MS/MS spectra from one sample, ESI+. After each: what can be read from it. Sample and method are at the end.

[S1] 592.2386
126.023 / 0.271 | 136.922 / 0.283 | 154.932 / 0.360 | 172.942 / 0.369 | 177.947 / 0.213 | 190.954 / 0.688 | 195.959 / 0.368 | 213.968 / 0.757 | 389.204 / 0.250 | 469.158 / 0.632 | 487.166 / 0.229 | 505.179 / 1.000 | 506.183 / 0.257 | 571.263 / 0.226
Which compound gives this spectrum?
No annotation. Retention time: 266 s.

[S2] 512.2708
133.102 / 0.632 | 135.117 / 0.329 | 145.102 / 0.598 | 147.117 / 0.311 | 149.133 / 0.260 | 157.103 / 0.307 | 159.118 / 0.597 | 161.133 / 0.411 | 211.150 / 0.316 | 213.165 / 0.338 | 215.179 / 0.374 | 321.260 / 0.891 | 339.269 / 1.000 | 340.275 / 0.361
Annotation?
Peaks explained: 339.269 C24H35O+, 133.102 C10H13+. Tentative composition C26H42NO7S+. Class: Steroids and steroid derivatives. Confidence 0.67. Retention time: 289 s.
Possible structures for C26H41NO7S [M+H]+ (probability): CC(CCC(=O)NCC(=O)O)C1CCC2C3CC=C4CC(OS(=O)(=O)O)CCC4(C)C3CCC12C, p=13%; not listed, p=87%

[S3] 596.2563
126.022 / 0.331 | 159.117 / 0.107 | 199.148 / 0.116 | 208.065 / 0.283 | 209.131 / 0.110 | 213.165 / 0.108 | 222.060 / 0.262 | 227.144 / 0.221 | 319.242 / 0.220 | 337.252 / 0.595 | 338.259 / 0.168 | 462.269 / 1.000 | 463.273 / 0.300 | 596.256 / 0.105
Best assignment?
Fragment formulas: 337.252 C24H33O+, 208.065 C7H14NO4S+, 126.022 C2H8NO3S+. [M+H]+ of C26H45NO10S2; a weak lead is 3-Sulfocholyltaurine, CC(CCC(=O)NCCS(=O)(=O)O)C1CCC2C3C(O)CC4CC(OS(=O)(=O)O)CCC4(C)C3CC(O)C12C or something close to it. Class: Steroids and steroid derivatives. Confidence 0.52. Retention time: 228 s.
Possible structures for C26H45NO10S2 [M+H]+ (probability): 3-Sulfocholyltaurine, CC(CCC(=O)NCCS(=O)(=O)O)C1CCC2C3C(O)CC4CC(OS(=O)(=O)O)CCC4(C)C3CC(O)C12C, p=22%; CC(CCC(=O)NCCS(=O)(=O)O)C1CCC2C3C(OS(=O)(=O)O)CC4CC(O)CCC4(C)C3CC(O)C12C, p=13%; CC(CCC(=O)NCCS(=O)(=O)O)C1CCC2C3C(OS(=O)(=O)O)C(O)C4CC(O)CCC4(C)C3CCC12C, p=6%; not listed, p=59%

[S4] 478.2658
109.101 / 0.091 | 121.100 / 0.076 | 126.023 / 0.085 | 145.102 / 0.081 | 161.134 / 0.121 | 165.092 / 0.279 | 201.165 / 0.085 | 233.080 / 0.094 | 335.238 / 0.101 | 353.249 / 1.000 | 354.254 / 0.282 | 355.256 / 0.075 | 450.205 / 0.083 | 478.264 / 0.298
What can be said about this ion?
Tentative composition C26H40NO5S+. Confidence 0.56. Retention time: 327 s.

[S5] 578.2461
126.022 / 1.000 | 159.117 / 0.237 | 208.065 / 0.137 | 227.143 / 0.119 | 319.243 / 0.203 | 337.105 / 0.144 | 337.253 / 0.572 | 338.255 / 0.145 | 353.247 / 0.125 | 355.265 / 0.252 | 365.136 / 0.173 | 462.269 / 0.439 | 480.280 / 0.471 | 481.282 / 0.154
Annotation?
Candidate ion formulas, none certain: C30H41KN3O4S+ 0.60; C26H44NO9S2+ 0.09. Top candidate: [M+K]+ of C30H41N3O4S. Under C30H41KN3O4S+: main product ions: 480.280 C30H39KN3+, 126.022 C2H8NO3S+. Retention time: 241 s.

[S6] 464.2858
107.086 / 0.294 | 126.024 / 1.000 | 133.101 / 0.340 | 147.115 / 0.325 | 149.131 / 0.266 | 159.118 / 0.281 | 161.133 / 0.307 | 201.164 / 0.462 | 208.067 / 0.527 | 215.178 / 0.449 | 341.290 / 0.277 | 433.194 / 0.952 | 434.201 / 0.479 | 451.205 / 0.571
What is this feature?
Fragment formulas: 201.164 C15H21+, 133.101 C10H13+. The ion is C26H42NO4S+. Retention time: 428 s.

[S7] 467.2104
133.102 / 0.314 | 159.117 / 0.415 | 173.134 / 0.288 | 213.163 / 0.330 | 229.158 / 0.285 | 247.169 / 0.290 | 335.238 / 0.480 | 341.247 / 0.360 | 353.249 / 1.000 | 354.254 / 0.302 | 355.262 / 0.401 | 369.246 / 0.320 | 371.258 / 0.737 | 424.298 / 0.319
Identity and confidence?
Fragments with one fitting formula: 173.134 C13H17+, 159.117 C12H15+, 133.102 C10H13+. Retention time: 231 s.

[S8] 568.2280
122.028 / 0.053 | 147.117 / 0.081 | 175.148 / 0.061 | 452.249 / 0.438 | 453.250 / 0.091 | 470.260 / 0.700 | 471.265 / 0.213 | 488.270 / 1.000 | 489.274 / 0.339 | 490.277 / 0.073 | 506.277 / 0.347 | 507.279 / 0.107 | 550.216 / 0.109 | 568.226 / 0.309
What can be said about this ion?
Losses from the precursor: H2O to 550.216, SO3 to 488.270. Retention time: 284 s.

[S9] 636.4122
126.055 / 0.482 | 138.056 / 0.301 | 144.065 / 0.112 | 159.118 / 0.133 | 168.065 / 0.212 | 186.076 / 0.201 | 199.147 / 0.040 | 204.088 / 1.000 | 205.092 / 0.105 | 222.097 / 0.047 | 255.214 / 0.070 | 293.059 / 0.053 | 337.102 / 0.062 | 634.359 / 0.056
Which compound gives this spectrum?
Fragments with one fitting formula: 159.118 C12H15+, 138.056 C7H8NO2+. Retention time: 294 s.

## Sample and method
Sample origin: Homo sapiens
MS platform: maXis
Preparation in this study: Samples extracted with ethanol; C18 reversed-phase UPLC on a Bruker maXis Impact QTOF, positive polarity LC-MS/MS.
Clinical group: healthy late preterm infant
Material: feces
Method: C18 RP-UPLC maXis Impact positive mode
